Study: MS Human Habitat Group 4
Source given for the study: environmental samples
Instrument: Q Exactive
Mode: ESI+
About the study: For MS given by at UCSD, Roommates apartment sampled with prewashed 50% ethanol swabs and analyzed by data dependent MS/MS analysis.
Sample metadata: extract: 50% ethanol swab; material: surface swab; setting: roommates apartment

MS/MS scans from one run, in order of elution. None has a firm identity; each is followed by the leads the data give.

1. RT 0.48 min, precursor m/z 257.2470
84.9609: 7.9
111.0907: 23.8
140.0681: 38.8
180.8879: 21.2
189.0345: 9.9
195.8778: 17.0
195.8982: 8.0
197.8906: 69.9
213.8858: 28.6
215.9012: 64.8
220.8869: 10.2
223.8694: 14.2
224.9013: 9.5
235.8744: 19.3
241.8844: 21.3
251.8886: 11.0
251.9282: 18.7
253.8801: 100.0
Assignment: Likely inorganic or metal-containing ion. Confidence 0.80.

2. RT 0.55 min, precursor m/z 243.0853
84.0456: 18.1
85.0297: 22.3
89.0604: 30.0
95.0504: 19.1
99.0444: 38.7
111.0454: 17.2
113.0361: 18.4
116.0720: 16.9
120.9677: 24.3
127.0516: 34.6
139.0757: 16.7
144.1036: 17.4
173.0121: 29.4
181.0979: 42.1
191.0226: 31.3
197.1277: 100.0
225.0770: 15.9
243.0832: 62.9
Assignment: By mass alone: 99.0444 C5H7O2+, 89.0604 C4H9O2+.

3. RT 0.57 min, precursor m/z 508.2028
120.0809: 93.3 (C8H10N+)
121.0842: 7.7
166.0861: 100.0 (C9H12NO2+)
167.0896: 11.0
Assignment: Best ion formula, uncertain: C21H34NO13+. This ion alone may not settle the call. Confidence 0.69.

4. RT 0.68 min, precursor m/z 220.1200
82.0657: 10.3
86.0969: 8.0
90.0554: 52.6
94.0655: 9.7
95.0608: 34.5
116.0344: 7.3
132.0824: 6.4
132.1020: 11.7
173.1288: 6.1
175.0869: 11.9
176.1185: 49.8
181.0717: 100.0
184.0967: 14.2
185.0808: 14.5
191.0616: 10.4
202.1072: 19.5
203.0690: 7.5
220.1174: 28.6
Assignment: By mass alone: 116.0344 C4H6NO3+, 95.0608 C5H7N2+, 90.0554 C3H8NO2+, 86.0969 C5H12N+, 82.0657 C5H8N+.

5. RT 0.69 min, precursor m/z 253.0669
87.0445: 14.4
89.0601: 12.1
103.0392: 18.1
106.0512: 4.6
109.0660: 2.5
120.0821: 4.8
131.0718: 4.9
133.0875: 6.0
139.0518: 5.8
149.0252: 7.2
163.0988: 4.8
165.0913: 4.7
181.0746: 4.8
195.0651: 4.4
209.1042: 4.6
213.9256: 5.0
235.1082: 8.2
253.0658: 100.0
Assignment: By mass alone: 103.0392 C4H7O3+, 89.0601 C4H9O2+, 87.0445 C4H7O2+.

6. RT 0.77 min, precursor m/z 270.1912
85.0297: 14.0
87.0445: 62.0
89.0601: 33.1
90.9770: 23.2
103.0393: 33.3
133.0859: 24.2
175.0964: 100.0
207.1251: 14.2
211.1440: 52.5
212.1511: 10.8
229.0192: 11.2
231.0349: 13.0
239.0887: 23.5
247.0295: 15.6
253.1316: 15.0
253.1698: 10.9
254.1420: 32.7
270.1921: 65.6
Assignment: Best ion formula, uncertain: C11H28NO6+. This scan alone may not settle the call.

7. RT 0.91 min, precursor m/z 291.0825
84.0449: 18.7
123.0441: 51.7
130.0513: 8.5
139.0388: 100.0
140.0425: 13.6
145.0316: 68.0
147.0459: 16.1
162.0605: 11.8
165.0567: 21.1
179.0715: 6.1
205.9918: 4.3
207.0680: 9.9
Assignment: By mass alone: 123.0441 C7H7O2+, 84.0449 C4H6NO+.

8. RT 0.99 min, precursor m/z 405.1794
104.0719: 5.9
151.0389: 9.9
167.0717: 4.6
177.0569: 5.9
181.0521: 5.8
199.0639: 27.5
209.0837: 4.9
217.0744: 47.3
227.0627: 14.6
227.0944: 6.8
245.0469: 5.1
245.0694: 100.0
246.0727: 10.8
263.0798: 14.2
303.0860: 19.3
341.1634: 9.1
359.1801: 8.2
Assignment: Ranked ion formulas (unconfirmed): C16H29N4O6S+ (score 0.08, explains 83%).

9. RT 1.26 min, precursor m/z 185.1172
81.0704: 29.4 (C6H9+ (loss of C4H8O3))
85.0653: 63.4 (C5H9O+ (loss of C5H8O2))
90.9481: 25.5
95.0859: 27.9 (C7H11+ (loss of C3H6O3))
97.0651: 28.6 (C6H9O+ (loss of C4H8O2))
107.0858: 74.2 (C8H11+ (loss of C2H6O3))
109.0650: 58.7 (C7H9O+ (loss of C3H8O2))
117.9812: 28.8
123.0806: 28.9 (C8H11O+ (loss of C2H6O2))
123.9454: 37.1
125.0598: 58.2 (C7H9O2+ (loss of C3H8O))
125.0961: 100.0 (C8H13O+ (loss of C2H4O2))
128.9522: 29.2
146.9610: 27.3
153.0546: 25.3
163.9401: 62.2
167.1064: 43.8 (C10H15O2+ (loss of H2O))
181.9505: 49.9
Assignment: Likely formula C10H16O3 ([M+H]+, ion C10H17O3+). Confidence 0.88.
Possible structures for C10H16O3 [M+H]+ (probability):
- 3-isopropenyl-6-oxoheptanoic acid, C=C(C)C(CCC(C)=O)CC(=O)O (0.14)
- not listed (0.86)

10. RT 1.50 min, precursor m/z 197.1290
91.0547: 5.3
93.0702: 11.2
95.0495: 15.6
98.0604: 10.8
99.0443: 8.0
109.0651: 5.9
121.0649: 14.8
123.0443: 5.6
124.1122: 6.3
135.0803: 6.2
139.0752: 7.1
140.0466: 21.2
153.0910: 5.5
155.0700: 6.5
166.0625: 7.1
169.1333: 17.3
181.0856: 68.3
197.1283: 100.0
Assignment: Best ion formula, uncertain: C10H17N2O2+.

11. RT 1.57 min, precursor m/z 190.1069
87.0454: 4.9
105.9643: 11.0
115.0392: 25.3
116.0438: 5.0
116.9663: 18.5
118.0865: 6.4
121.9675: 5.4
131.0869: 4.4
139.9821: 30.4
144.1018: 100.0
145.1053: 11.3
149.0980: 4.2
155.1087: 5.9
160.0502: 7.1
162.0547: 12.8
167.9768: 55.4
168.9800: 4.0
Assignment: Ion formula C8H16NO4+; adduct and structure open.

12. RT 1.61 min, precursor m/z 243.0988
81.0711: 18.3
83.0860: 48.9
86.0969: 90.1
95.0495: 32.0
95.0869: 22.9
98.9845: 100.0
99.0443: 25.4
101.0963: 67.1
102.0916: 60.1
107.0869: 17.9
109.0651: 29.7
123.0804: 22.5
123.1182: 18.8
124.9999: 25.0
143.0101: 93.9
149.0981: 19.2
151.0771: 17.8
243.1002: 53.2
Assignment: By mass alone: 123.0804 C8H11O+, 109.0651 C7H9O+, 102.0916 C5H12NO+, 101.0963 C6H13O+, 99.0443 C5H7O2+, 95.0495 C6H7O+, 86.0969 C5H12N+, 83.0860 C6H11+.

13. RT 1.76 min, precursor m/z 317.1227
81.0340: 15.3 (C5H5O+)
102.0916: 100.0
123.1168: 22.6 (C9H15+ (loss of C5H6O8))
167.0701: 20.2 (C9H11O3+ (loss of C5H10O5))
170.0571: 16.1 (C8H10O4+•)
182.0571: 22.7 (C9H10O4+•)
185.0806: 23.8 (C9H13O4+ (loss of C5H8O4))
194.0571: 76.3 (C10H10O4+•)
195.0620: 13.1
197.0806: 57.8 (C10H13O4+ (loss of C4H8O4))
200.1027: 18.3
209.0805: 54.1 (C11H13O4+ (loss of C3H8O4))
221.0804: 14.5 (C12H13O4+ (loss of C2H8O4))
227.0911: 13.7 (C11H15O5+ (loss of C3H6O3))
235.0961: 13.7 (C13H15O4+ (loss of CH6O4))
251.0907: 17.2 (C13H15O5+ (loss of CH6O3))
263.0909: 44.0 (C14H15O5+ (loss of 3 H2O))
281.1015: 21.8 (C14H17O6+ (loss of 2 H2O))
Assignment: Likely formula C14H20O8 ([M+H]+, ion C14H21O8+). Confidence 0.95.

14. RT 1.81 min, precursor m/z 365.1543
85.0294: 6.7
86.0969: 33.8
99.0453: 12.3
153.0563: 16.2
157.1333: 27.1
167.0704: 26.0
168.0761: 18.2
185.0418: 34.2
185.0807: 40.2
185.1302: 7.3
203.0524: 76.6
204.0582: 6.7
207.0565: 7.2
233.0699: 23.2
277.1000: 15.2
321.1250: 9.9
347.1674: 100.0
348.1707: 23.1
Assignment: By mass alone: 168.0761 C7H10N3O2+, 86.0969 C5H12N+.

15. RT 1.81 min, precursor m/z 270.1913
89.0601: 64.3 (C4H9O2+ (loss of C7H19NO4))
99.0444: 6.1 (C5H7O2+ (loss of C6H21NO4))
103.0757: 100.0 (C5H11O2+ (*CCOCCOC))
104.0789: 5.8
123.1167: 5.7 (C9H15+ (loss of C2H13NO6))
133.0858: 43.3
147.1014: 30.2 (C7H15O3+ (*CCOCCOCCOC))
153.0548: 5.4
177.1119: 8.7 (C8H17O4+ (loss of C3H11NO2))
181.0492: 4.9
185.0806: 10.3
209.1374: 4.4 (C9H21O5+ (loss of C2H7NO))
253.1642: 78.5 (C11H25O6+ (loss of NH3))
254.1676: 11.1
Assignment: [M+NH4]+ of C11H24O6, probably 2,5,8,11,14-Pentaoxahexadecan-16-ol, COCCOCCOCCOCCOCCO. Confidence 0.71.
Possible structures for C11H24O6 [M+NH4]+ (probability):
- 2,5,8,11,14-Pentaoxahexadecan-16-ol, COCCOCCOCCOCCOCCO (0.71)
- not listed (0.29)

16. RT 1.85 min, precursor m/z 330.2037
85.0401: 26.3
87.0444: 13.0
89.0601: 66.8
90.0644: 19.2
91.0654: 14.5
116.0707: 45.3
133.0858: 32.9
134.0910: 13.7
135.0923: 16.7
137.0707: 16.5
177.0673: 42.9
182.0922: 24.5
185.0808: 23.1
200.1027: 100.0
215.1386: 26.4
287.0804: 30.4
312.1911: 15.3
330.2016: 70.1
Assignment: By mass alone: 135.0923 C8H11N2+, 116.0707 C5H10NO2+, 89.0601 C4H9O2+, 87.0444 C4H7O2+, 85.0401 C3H5N2O+.

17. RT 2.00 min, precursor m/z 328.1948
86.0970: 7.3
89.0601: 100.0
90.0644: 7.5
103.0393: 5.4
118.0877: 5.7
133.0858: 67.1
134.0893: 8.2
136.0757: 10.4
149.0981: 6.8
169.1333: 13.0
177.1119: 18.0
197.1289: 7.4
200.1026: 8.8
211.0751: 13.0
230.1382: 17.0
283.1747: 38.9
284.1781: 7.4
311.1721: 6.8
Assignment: Losses from the precursor: CH3NO to 283.1747. By mass alone: 136.0757 C8H10NO+, 103.0393 C4H7O3+, 89.0601 C4H9O2+, 86.0970 C5H12N+. Ranked ion formulas (unconfirmed): C13H30NO8+ (score 0.14, explains 55%).

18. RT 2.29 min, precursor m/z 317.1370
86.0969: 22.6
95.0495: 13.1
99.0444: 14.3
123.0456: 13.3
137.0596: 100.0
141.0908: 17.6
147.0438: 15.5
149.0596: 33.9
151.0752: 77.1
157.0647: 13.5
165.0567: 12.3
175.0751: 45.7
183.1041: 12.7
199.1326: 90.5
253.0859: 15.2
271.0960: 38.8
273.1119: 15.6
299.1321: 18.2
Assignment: Losses from the precursor: C2H6O to 271.0960. By mass alone: 99.0444 C5H7O2+, 95.0495 C6H7O+, 86.0969 C5H12N+. Ranked ion formulas (unconfirmed): C12H22N4O4P+ (score 0.23, explains 92%).

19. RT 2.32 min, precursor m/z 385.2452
87.0445: 35.4 (C4H7O2+)
89.0601: 90.2 (C4H9O2+)
99.0444: 4.8 (C5H7O2+)
103.0756: 100.0 (C5H11O2+)
104.0790: 5.9
123.0442: 4.0 (C7H7O2+)
133.0858: 49.9
147.1014: 23.4 (C7H15O3+)
177.1120: 9.1 (C8H17O4+)
231.0533: 11.8
251.1252: 5.1
254.1489: 5.1
367.2086: 4.2
Assignment: Tentatively COCCOCCOCCOCCOCCOCCOCCOCCO (C17H36O9, [M+H]+). Confidence 0.64.
Possible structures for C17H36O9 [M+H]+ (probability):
- COCCOCCOCCOCCOCCOCCOCCOCCO (0.64)
- not listed (0.36)

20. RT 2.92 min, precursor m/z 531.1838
87.0446: 4.5 (C4H7O2+)
89.0601: 15.1 (C4H9O2+)
95.0506: 2.0
95.0864: 1.2 (C7H11+)
99.0455: 2.2
101.0601: 3.8 (C5H9O2+)
103.0393: 4.0 (C4H7O3+)
103.0768: 1.7
107.0868: 1.4
109.0660: 1.6
123.0812: 1.1 (C8H11O+)
133.0858: 8.5
177.1117: 2.7 (C8H17O4+)
181.0494: 9.5 (C9H9O4+)
182.0556: 3.8
183.0574: 3.7
187.0977: 0.9
531.1830: 100.0 (C25H32NaO11+ (precursor))
Assignment: Best ion formula, uncertain: C25H32NaO11+. Confidence 0.72.

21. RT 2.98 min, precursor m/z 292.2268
91.0546: 47.4 (C7H7+)
92.0578: 4.0
93.0702: 2.4 (C7H9+ (loss of C11H21NO2))
95.0859: 3.3 (C7H11+ (loss of C11H19NO2))
99.0443: 4.8 (C5H7O2+ (loss of C13H23N))
107.0857: 3.0 (C8H11+ (loss of C10H19NO2))
119.0855: 2.4 (C9H11+ (loss of C9H19NO2))
125.0961: 2.6 (C8H13O+ (loss of C10H17NO))
127.1116: 6.1 (C8H15O+ (loss of C10H15NO))
133.1009: 2.6
135.1165: 2.4 (C10H15+ (loss of C8H15NO2))
147.1165: 3.1 (C11H15+ (loss of C7H15NO2))
149.0958: 2.4 (C10H13O+ (loss of C8H17NO))
153.0907: 2.6 (C9H13O2+ (loss of C9H17N))
155.1062: 3.5 (C9H15O2+ (loss of C9H15N))
200.1641: 25.4 (C11H22NO2+ (loss of C7H8))
201.1674: 3.5
292.2263: 100.0 (C18H30NO2+ (precursor))
Assignment: Likely formula C18H30NO2 ([M]+, ion C18H30NO2+). Confidence 0.87.
Possible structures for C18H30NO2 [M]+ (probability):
- C[N+](C)(CCCCCCCCC(=O)O)Cc1ccccc1 (in silico) (0.21)
- not listed (0.79)

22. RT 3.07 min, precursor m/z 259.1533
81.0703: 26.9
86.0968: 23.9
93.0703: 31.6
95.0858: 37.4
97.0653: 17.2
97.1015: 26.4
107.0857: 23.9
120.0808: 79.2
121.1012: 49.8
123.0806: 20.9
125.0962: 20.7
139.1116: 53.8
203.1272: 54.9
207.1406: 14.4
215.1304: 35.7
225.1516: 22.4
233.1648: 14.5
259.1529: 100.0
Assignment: Losses from the precursor: C6H10O5 to 97.1015. By mass alone: 125.0962 C8H13O+, 123.0806 C8H11O+, 121.1012 C9H13+, 120.0808 C8H10N+, 107.0857 C8H11+, 97.1015 C7H13+, 97.0653 C6H9O+, 95.0858 C7H11+, 93.0703 C7H9+, 86.0968 C5H12N+, 81.0703 C6H9+.

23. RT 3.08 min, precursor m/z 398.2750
85.0652: 20.4 (C5H9O+)
87.0445: 41.6 (C4H7O2+)
89.0601: 36.9 (C4H9O2+)
95.0495: 7.0 (C6H7O+)
97.0649: 5.3 (C6H9O+)
99.0443: 12.3 (C5H7O2+)
103.0756: 100.0 (C5H11O2+)
104.0791: 7.0
107.0857: 6.4 (C8H11+)
109.0649: 6.4 (C7H9O+)
117.0912: 5.8 (C6H13O2+)
123.0805: 6.6 (C8H11O+)
129.0909: 28.8 (C7H13O2+)
133.0858: 25.6
147.1014: 40.0 (C7H15O3+)
173.1169: 12.5 (C9H17O3+)
177.1116: 6.0 (C8H17O4+)
398.2718: 19.7 (C18H40NO8+ (precursor))
Assignment: Best ion formula, uncertain: C18H40NO8+. Confidence 0.63.
Possible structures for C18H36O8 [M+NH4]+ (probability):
- C=CCOCCOCCOCCOCCOCCOCCOCCOC (0.10)
- not listed (0.90)

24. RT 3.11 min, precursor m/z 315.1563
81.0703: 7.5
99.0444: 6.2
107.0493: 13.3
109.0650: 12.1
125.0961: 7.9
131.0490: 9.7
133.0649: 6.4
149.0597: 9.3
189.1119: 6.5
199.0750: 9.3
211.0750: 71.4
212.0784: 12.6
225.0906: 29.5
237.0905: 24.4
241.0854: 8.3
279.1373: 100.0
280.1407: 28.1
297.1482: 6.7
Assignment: Best ion formula, uncertain: C17H24NaO4+. This ion alone may not settle the call.

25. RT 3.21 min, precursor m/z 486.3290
85.0653: 21.3 (C5H9O+)
87.0445: 54.4 (C4H7O2+)
89.0601: 66.3 (C4H9O2+)
99.0443: 7.2 (C5H7O2+)
102.0676: 6.2
103.0756: 100.0 (C5H11O2+)
104.0788: 6.1
117.0910: 10.9 (C6H13O2+)
123.0818: 5.0
127.0757: 5.1 (C7H11O2+)
129.0909: 31.4 (C7H13O2+)
133.0858: 44.3
147.1014: 37.3 (C7H15O3+)
173.1171: 14.8 (C9H17O3+)
177.1123: 12.4 (C8H17O4+)
184.0730: 7.1
447.3478: 5.9
486.3278: 21.8 (C22H48NO10+ (precursor))
Assignment: Tentatively C=CCOCCOCCOCCOCCOCCOCCOCCOCCOCCOC (C22H44O10, [M+NH4]+). Confidence 0.59.
Possible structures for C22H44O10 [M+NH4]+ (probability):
- C=CCOCCOCCOCCOCCOCCOCCOCCOCCOCCOC (0.59)
- not listed (0.41)
